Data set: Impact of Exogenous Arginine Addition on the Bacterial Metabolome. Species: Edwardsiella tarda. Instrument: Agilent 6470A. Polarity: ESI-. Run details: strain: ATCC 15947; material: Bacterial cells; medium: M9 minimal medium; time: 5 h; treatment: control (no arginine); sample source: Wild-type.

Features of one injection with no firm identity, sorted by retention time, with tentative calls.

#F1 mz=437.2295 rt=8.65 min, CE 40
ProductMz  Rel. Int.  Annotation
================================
53.933     831
59.013     2074       C2H3O2-
69.906     660
78.958     3274       O3P-
128.870    687
152.995    771        C3H6O5P-
164.927    1072
167.010    1370       C4H8O5P-
185.021    726        C4H10O6P-
218.100    5684
218.127    2588
227.201    2184       C14H27O2-
241.217    10000      C15H29O2-
269.213    6816
269.241    1248
365.889    806
435.671    796
437.235    2450
What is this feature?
A weak lead: LPG 14:0, C20H41O9P, [M-H-H2O]-. Another ion of the same compound would help confirm this. Estimated probability 0.52.

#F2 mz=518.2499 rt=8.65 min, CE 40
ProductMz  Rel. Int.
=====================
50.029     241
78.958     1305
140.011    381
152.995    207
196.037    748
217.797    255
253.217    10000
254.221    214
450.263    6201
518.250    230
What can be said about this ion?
Tentative formulas, best first: C24H41NO9P- 0.63. Top candidate: [M-H]- of C24H42NO9P. If C24H41NO9P-: fragments: 253.217 C16H29O2-, 196.037 C5H11NO5P-, 78.958 O3P-.

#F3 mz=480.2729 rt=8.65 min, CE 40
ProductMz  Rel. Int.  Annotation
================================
78.958     3352       O3P-
140.011    2871       C2H7NO4P-
152.995    2795       C3H6O5P-
217.795    4258
217.822    4119
227.201    2058       C14H27O2-
253.217    10000      C16H29O2-
283.229    2400       C20H29N-•
480.270    1135       C22H43NO8P- (precursor)
Which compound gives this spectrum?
A weak lead: PE 17:0, C22H44NO8P, [M-H]-. Estimated probability 0.55.

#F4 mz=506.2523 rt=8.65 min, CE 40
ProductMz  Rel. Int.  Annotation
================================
78.958     6865       O3P-
145.929    1774
152.995    10000      C3H6O5P-
217.112    1615
218.147    3135
218.186    4907
224.823    2245
227.201    9453       C14H27O2-
241.217    6011       C15H29O2-
253.216    7109       C16H29O2-
254.220    2925
267.233    5591       C17H31O2-
268.234    2112
284.972    2515
333.412    1897
438.262    3271
502.372    1597
506.253    2839       C23H41NO9P- (precursor)
Best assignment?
Best ion formula, uncertain: C23H41NO9P-. Another ion of the same compound would help confirm this. Estimated probability 0.84.

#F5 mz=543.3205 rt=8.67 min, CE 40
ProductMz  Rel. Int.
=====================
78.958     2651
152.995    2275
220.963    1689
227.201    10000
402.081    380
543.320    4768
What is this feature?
Tentative formulas, best first: C25H53O8P2- 0.62. If C25H53O8P2-: main product ions: 227.201 C14H27O2-, 152.995 C3H6O5P-, 78.958 O3P-.

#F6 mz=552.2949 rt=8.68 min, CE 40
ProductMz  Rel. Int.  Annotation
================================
78.958     5283       O3P-
96.968     419        H2O4P-
150.979    255
152.995    5156       C3H6O5P-
196.894    261
218.019    1902
227.201    10000      C14H27O2-
228.205    336
253.217    2209       C16H29O2-
254.219    299
292.059    1089
381.207    264
424.246    336
492.272    386
516.169    350
534.176    370
534.256    285
552.293    3918       C25H47NO10P- (precursor)
Identity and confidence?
Best ion formula, uncertain: C25H47NO10P-. Estimated probability 0.73.

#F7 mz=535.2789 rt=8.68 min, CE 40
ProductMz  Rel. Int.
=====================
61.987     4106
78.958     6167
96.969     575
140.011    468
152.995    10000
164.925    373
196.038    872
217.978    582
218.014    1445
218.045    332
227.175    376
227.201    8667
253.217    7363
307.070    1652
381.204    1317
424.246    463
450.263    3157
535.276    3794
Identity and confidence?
Tentative formulas, best first: C24H44N2O9P- 0.14.

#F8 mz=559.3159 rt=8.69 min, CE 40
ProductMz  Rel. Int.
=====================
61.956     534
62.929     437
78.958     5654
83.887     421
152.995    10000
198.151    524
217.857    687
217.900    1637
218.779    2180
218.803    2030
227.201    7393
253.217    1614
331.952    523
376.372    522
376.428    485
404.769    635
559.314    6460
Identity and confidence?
Tentative formulas, best first: C25H53O9P2- 0.43; C32H48O6P- 0.08.

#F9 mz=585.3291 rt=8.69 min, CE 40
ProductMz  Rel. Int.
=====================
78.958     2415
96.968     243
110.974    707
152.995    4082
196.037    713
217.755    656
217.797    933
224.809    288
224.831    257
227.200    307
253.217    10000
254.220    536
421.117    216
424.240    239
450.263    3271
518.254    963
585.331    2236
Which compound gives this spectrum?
Tentative formulas, best first: C29H50N2O8P- 0.12.

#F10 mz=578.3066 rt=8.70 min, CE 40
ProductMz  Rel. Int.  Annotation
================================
78.958     5229       O3P-
96.969     383
152.995    10000      C3H6O5P-
217.764    204
217.792    1127
217.829    779
217.856    300
227.201    620        C14H27O2-
253.217    1367       C16H29O2-
324.085    410        C11H19NO8P-
381.203    1865
450.265    300
560.270    228
578.312    2435       C27H49NO10P- (precursor)
Identity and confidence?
Ion C27H49NO10P-, likely [M-H]- of C27H50NO10P; structure open. Estimated probability 0.88.
Chance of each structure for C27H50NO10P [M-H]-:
CCCCCCC=CCCCCCCCC(=O)OCC(O)COP(=O)(O)OCC(NC(=O)CCCC)C(=O)O, p=0.09
CCC=CCCC(=O)NC(COP(=O)(O)OCC(O)COC(=O)CCCCCCCCCCCCC)C(=O)O (in silico), p=0.03
not listed, p=0.88

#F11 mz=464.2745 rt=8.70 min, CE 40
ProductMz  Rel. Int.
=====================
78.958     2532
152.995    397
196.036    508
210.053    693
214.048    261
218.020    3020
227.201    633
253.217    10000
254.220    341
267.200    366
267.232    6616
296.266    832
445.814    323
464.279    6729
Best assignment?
Tentative formulas, best first: C22H43NO7P- 0.33. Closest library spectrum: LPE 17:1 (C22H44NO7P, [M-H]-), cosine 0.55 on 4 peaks; too weak to name it.

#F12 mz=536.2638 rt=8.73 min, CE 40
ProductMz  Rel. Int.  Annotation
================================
78.958     4771       O3P-
96.968     486        H2O4P-
152.995    10000      C3H6O5P-
171.005    238
217.996    532
227.201    2145       C14H27O2-
228.204    598
253.217    1423       C16H29O2-
381.206    213
407.220    2159       C19H36O7P-
424.246    967        C19H39NO7P-
536.271    2300
Identity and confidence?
Likely the lipid PS 18:1 (C24H44NO10P, [M-H]-). Estimated probability 0.87.

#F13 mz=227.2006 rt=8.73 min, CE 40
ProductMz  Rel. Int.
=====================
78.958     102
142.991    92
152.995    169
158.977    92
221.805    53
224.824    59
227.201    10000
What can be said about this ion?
Best ion formula, uncertain: C14H27O2-. May be an in-source fragment.

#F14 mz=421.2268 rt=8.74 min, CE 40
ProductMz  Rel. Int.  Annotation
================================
80.964     10000      HO3S-
152.995    217
218.805    288
253.217    1300       C16H29O2-
421.227    4639       C20H37O7S- (precursor)
What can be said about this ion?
Ion C20H37O7S-, likely [M-H]- of C20H38O7S; structure open. Estimated probability 0.98.
Chance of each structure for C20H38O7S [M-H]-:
Docusate, CCCCC(CC)COC(=O)CC(C(=O)OCC(CC)CCCC)S(=O)(=O)O, p=0.30
2,3-bis(2-ethylhexyl)-2-sulfobutanedioic acid, CCCCC(CC)CC(C(=O)O)C(CC(CC)CCCC)(C(=O)O)S(=O)(=O)O, p=0.10
1,4-dioctoxy-1,4-dioxobutane-2-sulfonic acid, CCCCCCCCOC(=O)CC(C(=O)OCCCCCCCC)S(=O)(=O)O, p=0.09
1,4-di(octan-2-yloxy)-1,4-dioxobutane-2-sulfonic acid, CCCCCCC(C)OC(=O)CC(C(=O)OC(C)CCCCCC)S(=O)(=O)O, p=0.07
1,4-di(octan-3-yloxy)-1,4-dioxobutane-2-sulfonic acid, CCCCCC(CC)OC(=O)CC(C(=O)OC(CC)CCCCC)S(=O)(=O)O, p=0.05
not listed, p=0.39

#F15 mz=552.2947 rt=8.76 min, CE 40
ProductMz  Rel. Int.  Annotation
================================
78.958     5518       O3P-
96.968     356
152.995    4968       C3H6O5P-
153.998    287
179.891    228
196.894    412
197.894    290
198.894    351
217.879    1285
227.201    10000      C14H27O2-
253.217    596        C16H29O2-
254.221    246
292.059    967
424.249    228
516.164    498
520.269    363
534.251    343
552.295    4382       C25H47NO10P- (precursor)
Which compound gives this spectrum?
Best ion formula, uncertain: C25H47NO10P-. Estimated probability 0.73.

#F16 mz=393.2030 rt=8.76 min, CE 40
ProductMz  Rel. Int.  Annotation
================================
78.958     658        O3P-
110.984    552        CH4O4P-
167.010    591        C4H8O5P-
185.021    399
219.049    299
219.086    596
225.185    10000      C14H25O2-
226.189    453
393.205    2000       C18H34O7P- (precursor)
What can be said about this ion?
Ion C18H34O7P-, likely [M-H]- of C18H35O7P; structure open. Estimated probability 0.81.
Chance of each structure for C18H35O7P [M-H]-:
CCCCC=CCCCCCCCC(=O)OCC(O)COP(=O)(O)OC (in silico), p=0.11
CCCCC=CCCCCCCCC(=O)OC(CO)COP(=O)(O)OC (in silico), p=0.07
not listed, p=0.82

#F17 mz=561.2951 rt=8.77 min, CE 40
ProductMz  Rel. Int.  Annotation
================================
78.958     2791       O3P-
96.969     487        H2O4P-
152.995    10000      C3H6O5P-
217.841    222
217.878    1021
217.911    371
227.203    280
253.186    315
253.217    9575       C16H29O2-
254.222    243
307.069    2277
407.221    394
450.257    226
561.294    4099       C26H46N2O9P- (precursor)
Identity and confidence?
Best ion formula, uncertain: C26H46N2O9P-. Estimated probability 0.82.

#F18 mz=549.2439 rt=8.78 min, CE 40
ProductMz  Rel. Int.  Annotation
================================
78.958     1960       O3P-
100.933    426
115.919    1505
130.943    1052
152.995    2313
179.892    301
196.895    317
218.250    1109
227.032    234
253.217    10000      C16H29O2-
253.248    234
481.257    6265
Best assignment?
Likely the lipid LPA 18:1 (C21H41O7P, [M+CF3COO]-). Another ion of the same compound would help confirm this. Estimated probability 0.88.

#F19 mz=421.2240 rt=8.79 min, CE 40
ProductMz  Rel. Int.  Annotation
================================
78.958     657
80.964     10000      HO3S-
152.995    680
253.217    3630       C16H29O2-
353.200    291
421.227    4790       C20H37O7S- (precursor)
Best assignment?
[M-H]- of C20H38O7S; a weak lead is Docusate, CCCCC(CC)COC(=O)CC(C(=O)OCC(CC)CCCC)S(=O)(=O)O or something close to it. Estimated probability 0.51.
Chance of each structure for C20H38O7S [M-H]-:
Docusate, CCCCC(CC)COC(=O)CC(C(=O)OCC(CC)CCCC)S(=O)(=O)O, p=0.45
not listed, p=0.55

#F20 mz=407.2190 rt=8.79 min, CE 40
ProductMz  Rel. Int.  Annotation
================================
78.958     4980       O3P-
96.968     520        H2O4P-
110.984    350
152.995    10000      C3H6O5P-
167.011    455        C4H8O5P-
171.005    384
239.201    6133       C15H27O2-
240.203    322
407.220    3062       C19H36O7P- (precursor)
What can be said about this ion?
A weak lead: LPA 16:1, C19H37O7P, [M-H]-. Estimated probability 0.61.

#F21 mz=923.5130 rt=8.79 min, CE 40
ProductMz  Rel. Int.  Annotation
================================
78.958     1770       O3P-
140.010    415
196.037    912
214.047    220
253.217    10000      C16H29O2-
254.221    365
450.262    7202
451.268    330
923.514    578        C42H82N2NaO14P2- (precursor)
Annotation?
Best ion formula, uncertain: C42H82N2NaO14P2-. Another ion of the same compound would help confirm this. Estimated probability 0.84.

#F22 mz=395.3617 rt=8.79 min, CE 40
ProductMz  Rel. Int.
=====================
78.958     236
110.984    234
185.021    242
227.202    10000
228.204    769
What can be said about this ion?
Tentative formulas, best first: C24H47N2O2- 0.14.

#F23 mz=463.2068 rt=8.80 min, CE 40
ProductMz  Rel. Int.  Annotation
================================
78.958     300
110.984    230
185.021    273
227.201    10000      C14H27O2-
228.204    376
395.220    3716       C18H36O7P- (CHNaO2 lost)
463.207    323        C19H37NaO9P- (precursor)
What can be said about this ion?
Ion C19H37NaO9P-, likely [M-H+HCOONa]- of C18H37O7P; structure open. Another ion of the same compound would help confirm this. Estimated probability 0.88.

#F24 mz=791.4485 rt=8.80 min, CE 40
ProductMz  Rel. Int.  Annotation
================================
78.958     313
110.984    267
185.021    219
227.201    10000      C14H27O2-
228.205    303
395.219    4824
What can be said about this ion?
Best ion formula, uncertain: C36H73O14P2-. Class: Glycerophospholipids. Another ion of the same compound would help confirm this. Estimated probability 0.87.

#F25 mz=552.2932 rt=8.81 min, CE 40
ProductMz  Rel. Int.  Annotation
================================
78.958     3140       O3P-
96.968     326
152.995    3496       C3H6O5P-
217.886    217
217.923    753
227.201    10000      C14H27O2-
253.218    279
292.060    1097
520.267    635        C24H43NO9P- (CH4O lost)
552.294    4934       C25H47NO10P- (precursor)
Identity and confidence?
Best ion formula, uncertain: C25H47NO10P-. Estimated probability 0.73.
